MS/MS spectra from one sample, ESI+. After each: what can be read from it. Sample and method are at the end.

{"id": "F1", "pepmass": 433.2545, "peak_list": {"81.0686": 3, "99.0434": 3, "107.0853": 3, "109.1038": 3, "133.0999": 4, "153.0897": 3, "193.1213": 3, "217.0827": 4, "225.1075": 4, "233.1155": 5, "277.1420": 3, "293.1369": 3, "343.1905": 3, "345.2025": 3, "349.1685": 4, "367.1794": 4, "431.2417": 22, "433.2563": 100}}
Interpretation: Fragments with one fitting formula: 107.0853 C8H11+. No confident formula. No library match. RT 361 s.

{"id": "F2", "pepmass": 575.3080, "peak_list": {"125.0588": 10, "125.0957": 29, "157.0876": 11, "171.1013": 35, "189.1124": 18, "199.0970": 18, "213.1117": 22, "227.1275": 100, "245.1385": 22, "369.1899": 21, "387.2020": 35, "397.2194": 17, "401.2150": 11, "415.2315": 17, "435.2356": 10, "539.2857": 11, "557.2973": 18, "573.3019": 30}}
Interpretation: Ion formula probably C28H47O12+. RT 362 s.
Peak assignments: 539.2857: C28H43O10+ (2 H2O lost); 415.2315: C21H35O8+; 369.1899: C19H29O7+; 245.1385: C12H21O5+; 227.1275: C12H19O4+; 213.1117: C11H17O4+; 199.0970: C10H15O4+; 189.1124: C9H17O4+; 171.1013: C9H15O3+; 125.0957: C8H13O+; 125.0588: C7H9O2+

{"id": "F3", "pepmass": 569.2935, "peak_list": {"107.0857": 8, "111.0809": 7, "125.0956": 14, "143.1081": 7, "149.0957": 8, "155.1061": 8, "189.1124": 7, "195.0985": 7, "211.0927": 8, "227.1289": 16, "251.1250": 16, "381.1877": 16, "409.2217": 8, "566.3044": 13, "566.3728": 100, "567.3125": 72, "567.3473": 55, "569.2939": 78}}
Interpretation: Fragments with one fitting formula: 155.1061 C9H15O2+, 149.0957 C10H13O+, 125.0956 C8H13O+, 107.0857 C8H11+. No confident formula. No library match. RT 356 s.

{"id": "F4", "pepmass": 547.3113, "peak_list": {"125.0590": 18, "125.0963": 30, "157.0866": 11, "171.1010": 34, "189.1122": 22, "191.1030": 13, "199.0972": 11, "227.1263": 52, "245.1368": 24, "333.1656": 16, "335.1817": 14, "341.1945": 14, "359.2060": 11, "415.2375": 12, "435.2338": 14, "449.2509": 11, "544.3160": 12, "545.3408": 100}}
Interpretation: Fragments with one fitting formula: 171.1010 C9H15O3+, 125.0963 C8H13O+. No confident formula. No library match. RT 356 s.

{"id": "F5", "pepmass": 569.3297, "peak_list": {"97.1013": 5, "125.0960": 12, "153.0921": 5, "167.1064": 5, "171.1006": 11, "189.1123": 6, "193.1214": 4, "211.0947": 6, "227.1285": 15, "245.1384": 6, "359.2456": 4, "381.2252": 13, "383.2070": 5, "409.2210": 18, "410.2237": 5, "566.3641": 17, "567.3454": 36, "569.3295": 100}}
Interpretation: C28H50NaO10+; most likely C28H50O10 as [M+Na]+. No structure assigned. RT 372 s.

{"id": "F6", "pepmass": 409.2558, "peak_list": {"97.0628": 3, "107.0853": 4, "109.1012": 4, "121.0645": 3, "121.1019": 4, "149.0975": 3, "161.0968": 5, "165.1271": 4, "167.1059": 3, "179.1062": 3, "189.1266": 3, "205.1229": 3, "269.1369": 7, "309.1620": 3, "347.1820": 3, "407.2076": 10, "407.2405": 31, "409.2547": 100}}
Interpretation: Ion formula probably C21H38NaO6+. A better scan would help confirm this. RT 357 s.

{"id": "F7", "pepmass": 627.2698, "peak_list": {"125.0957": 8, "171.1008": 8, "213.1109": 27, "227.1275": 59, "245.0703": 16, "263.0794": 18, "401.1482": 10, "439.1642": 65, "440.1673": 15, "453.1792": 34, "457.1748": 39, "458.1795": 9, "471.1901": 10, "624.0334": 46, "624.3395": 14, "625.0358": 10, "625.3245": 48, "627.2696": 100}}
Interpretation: Fragments with one fitting formula: 125.0957 C8H13O+. No confident formula. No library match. RT 372 s.

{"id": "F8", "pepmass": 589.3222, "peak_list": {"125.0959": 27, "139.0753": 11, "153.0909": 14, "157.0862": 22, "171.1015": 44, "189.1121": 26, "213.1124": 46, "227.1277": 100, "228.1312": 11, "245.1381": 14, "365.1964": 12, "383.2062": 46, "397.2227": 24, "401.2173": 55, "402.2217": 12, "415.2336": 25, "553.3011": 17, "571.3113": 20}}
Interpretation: Ion formula probably C29H49O12+. RT 372 s.
Peak assignments: 571.3113: C29H47O11+ (H2O lost); 553.3011: C29H45O10+ (2 H2O lost); 401.2173: C20H33O8+; 397.2227: C21H33O7+; 383.2062: C20H31O7+; 365.1964: C20H29O6+; 245.1381: C12H21O5+; 227.1277: C12H19O4+; 213.1124: C11H17O4+; 189.1121: C9H17O4+; 171.1015: C9H15O3+; 157.0862: C8H13O3+; 153.0909: C9H13O2+; 139.0753: C8H11O2+; 125.0959: C8H13O+

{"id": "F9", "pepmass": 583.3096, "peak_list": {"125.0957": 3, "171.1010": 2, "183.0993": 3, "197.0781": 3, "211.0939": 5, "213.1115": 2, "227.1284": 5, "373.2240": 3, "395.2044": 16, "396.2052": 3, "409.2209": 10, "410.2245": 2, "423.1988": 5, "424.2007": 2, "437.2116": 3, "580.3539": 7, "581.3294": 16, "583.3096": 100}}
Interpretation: Ion formula probably C28H48NaO11+. RT 366 s.
Peak assignments: 583.3096: C28H48NaO11+ (precursor); 423.1988: C20H32NaO8+; 409.2209: C22H33O7+; 395.2044: C19H32NaO7+; 227.1284: C12H19O4+; 213.1115: C11H17O4+; 211.0939: C9H16NaO4+; 197.0781: C8H14NaO4+; 183.0993: C8H16NaO3+; 171.1010: C9H15O3+; 125.0957: C8H13O+

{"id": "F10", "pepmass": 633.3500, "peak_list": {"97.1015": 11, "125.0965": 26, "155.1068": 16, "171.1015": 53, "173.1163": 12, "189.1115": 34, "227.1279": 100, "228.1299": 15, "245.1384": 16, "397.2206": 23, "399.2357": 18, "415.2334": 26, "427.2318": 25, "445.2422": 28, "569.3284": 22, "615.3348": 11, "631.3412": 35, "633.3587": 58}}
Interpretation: Fragments with one fitting formula: 171.1015 C9H15O3+, 155.1068 C9H15O2+, 97.1015 C7H13+. No confident formula. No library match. RT 368 s.

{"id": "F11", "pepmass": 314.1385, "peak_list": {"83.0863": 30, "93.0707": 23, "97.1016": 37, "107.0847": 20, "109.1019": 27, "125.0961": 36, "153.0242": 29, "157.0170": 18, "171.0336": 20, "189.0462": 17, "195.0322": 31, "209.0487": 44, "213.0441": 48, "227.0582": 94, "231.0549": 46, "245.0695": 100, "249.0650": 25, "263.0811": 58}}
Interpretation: Fragments with one fitting formula: 125.0961 C8H13O+. No confident formula. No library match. RT 373 s.

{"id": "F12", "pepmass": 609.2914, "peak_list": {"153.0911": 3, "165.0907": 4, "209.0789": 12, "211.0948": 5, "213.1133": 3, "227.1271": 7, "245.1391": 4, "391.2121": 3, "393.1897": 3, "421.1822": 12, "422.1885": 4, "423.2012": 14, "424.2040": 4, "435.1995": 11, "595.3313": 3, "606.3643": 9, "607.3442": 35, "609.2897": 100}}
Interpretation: Fragments with one fitting formula: 165.0907 C10H13O2+, 153.0911 C9H13O2+. No confident formula. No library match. RT 364 s.

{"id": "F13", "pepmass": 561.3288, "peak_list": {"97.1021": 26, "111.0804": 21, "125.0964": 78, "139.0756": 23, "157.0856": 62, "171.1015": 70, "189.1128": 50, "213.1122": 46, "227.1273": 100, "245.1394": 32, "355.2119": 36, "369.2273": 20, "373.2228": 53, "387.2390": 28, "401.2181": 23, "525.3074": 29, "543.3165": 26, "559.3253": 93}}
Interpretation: Ion formula probably C28H49O11+. RT 367 s.
Peak assignments: 543.3165: C28H47O10+ (H2O lost); 369.2273: C20H33O6+; 355.2119: C19H31O6+; 227.1273: C12H19O4+; 213.1122: C11H17O4+; 189.1128: C9H17O4+; 171.1015: C9H15O3+; 157.0856: C8H13O3+; 139.0756: C8H11O2+; 125.0964: C8H13O+; 111.0804: C7H11O+

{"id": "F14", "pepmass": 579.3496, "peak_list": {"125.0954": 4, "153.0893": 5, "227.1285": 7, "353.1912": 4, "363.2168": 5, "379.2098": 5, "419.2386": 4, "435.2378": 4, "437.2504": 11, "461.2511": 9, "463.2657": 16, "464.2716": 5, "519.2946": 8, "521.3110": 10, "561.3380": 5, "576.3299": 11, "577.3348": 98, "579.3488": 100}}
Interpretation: No confident formula. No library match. RT 351 s.

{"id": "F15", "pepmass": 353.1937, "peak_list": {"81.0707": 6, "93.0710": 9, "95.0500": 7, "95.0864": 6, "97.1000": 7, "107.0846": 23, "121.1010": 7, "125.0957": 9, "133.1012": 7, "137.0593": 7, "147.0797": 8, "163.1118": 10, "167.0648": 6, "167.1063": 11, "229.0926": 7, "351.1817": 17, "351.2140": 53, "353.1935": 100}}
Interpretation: Ion formula probably C17H30NaO6+. Another ion of the same compound would help confirm this. RT 352 s.

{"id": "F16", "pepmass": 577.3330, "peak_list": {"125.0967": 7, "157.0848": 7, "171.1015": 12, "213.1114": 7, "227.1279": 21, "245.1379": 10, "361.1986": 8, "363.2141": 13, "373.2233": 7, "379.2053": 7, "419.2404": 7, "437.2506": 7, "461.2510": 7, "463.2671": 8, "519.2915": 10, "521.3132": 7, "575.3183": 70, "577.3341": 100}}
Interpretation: Fragments with one fitting formula: 171.1015 C9H15O3+. No confident formula. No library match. RT 366 s.

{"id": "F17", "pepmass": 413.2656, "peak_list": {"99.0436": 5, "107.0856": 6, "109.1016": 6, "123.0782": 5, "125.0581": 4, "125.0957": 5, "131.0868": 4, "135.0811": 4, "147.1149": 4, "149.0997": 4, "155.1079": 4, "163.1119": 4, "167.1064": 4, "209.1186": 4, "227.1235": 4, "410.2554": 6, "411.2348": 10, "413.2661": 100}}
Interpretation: C24H38NaO4+; most likely C24H38O4 as [M+Na]+. No structure assigned. A better scan would help confirm this. Confidence 0.76. RT 374 s.
Peak assignments: 413.2661: C24H38NaO4+ (precursor); 167.1064: C10H15O2+; 163.1119: C11H15O+; 135.0811: C9H11O+; 125.0957: C8H13O+; 125.0581: C5H10NaO2+; 123.0782: C6H12NaO+; 109.1016: C8H13+; 107.0856: C8H11+; 99.0436: C5H7O2+
Ranked candidates for C24H38O4 [M+Na]+: 22% Apocholic acid, CC(CCC(=O)O)C1CCC2=C3CCC4CC(O)CCC4(C)C3CC(O)C21C; 14% 7alpha-hydroxy-3-oxo-5beta-cholan-24-oate, CC(CCC(=O)O)C1CCC2C3C(O)CC4CC(=O)CCC4(C)C3CCC12C; 10% CC(CCC(=O)O)C1CCC2C3CC(=O)C4CC(O)CCC4(C)C3CCC12C; 54% something else

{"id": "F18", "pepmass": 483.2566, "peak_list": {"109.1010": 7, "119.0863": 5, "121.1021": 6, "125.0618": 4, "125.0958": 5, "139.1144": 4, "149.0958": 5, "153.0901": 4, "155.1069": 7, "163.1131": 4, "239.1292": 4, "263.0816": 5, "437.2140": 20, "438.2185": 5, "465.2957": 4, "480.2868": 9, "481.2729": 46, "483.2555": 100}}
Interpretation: Precursor loses C2H6O to 437.2140. Fragments with one fitting formula: 155.1069 C9H15O2+, 149.0958 C10H13O+, 125.0958 C8H13O+, 109.1010 C8H13+. No confident formula. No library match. RT 357 s.

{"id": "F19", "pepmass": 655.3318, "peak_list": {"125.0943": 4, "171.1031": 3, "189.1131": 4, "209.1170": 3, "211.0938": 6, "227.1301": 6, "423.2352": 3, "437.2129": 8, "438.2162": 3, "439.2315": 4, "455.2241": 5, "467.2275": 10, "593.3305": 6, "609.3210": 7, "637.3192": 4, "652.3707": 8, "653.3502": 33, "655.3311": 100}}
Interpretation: Ion formula probably C31H52NaO13+. RT 369 s.

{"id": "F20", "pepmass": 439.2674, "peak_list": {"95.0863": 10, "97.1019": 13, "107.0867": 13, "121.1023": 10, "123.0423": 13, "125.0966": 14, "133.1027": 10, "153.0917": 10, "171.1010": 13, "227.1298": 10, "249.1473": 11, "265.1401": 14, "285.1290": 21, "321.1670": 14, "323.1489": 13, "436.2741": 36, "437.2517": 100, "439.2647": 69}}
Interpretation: Fragments with one fitting formula: 171.1010 C9H15O3+. No confident formula. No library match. RT 363 s.

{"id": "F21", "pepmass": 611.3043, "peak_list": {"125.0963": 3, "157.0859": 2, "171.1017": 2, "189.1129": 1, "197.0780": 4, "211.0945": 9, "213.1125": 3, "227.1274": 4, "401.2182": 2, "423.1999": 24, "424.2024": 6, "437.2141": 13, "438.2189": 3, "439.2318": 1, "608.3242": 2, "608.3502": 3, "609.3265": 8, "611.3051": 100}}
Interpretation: Ion formula probably C29H48NaO12+. RT 373 s.
Peak assignments: 611.3051: C29H48NaO12+ (precursor); 439.2318: C23H35O8+; 437.2141: C21H34NaO8+; 423.1999: C22H31O8+; 227.1274: C12H19O4+; 213.1125: C11H17O4+; 211.0945: C9H16NaO4+; 197.0780: C8H14NaO4+; 171.1017: C9H15O3+; 157.0859: C8H13O3+; 125.0963: C8H13O+

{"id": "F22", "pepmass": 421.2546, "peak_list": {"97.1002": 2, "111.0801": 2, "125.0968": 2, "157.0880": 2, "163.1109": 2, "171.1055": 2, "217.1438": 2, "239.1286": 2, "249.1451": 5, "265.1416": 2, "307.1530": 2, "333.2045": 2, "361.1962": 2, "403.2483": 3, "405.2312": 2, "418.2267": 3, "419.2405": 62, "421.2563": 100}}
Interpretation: C22H38NaO6+; most likely C22H38O6 as [M+Na]+. No structure assigned. RT 358 s.

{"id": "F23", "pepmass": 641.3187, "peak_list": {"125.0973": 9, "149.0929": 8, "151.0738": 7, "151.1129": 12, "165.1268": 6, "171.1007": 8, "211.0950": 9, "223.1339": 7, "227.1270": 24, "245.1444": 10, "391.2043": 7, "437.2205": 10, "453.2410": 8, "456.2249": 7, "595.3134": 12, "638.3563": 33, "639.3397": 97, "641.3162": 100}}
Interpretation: Precursor loses CH2O2 to 595.3134. Fragments with one fitting formula: 165.1268 C11H17O+. No confident formula. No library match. RT 359 s.

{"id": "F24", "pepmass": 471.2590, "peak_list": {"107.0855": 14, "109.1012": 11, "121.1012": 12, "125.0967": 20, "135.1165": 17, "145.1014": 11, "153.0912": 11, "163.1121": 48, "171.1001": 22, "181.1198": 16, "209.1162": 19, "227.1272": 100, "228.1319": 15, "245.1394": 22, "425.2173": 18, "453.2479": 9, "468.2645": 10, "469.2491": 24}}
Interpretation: C24H39O9+; most likely C24H38O9 as [M+H]+. No structure assigned. Confidence 0.79. RT 354 s.
Peak assignments: 453.2479: C24H37O8+ (H2O lost); 425.2173: C22H33O8+ (C2H6O lost); 227.1272: C12H19O4+; 209.1162: C12H17O3+; 163.1121: C11H15O+; 153.0912: C9H13O2+; 145.1014: C11H13+; 135.1165: C10H15+; 125.0967: C8H13O+; 121.1012: C9H13+; 109.1012: C8H13+; 107.0855: C8H11+

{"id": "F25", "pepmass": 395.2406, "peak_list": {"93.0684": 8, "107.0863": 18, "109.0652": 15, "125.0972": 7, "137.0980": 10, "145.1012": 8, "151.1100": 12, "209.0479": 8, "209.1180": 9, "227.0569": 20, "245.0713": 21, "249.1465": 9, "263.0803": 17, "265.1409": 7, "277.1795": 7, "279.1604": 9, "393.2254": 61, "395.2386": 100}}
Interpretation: Ion formula probably C20H36NaO6+. RT 367 s.

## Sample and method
Source: Homo sapiens
MS platform: maXis
Study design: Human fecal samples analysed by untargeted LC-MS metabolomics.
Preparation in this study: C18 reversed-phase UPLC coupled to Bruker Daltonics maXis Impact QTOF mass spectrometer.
Material: feces
Method: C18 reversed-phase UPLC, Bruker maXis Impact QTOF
Study: ONR - Human- QTOF
Repository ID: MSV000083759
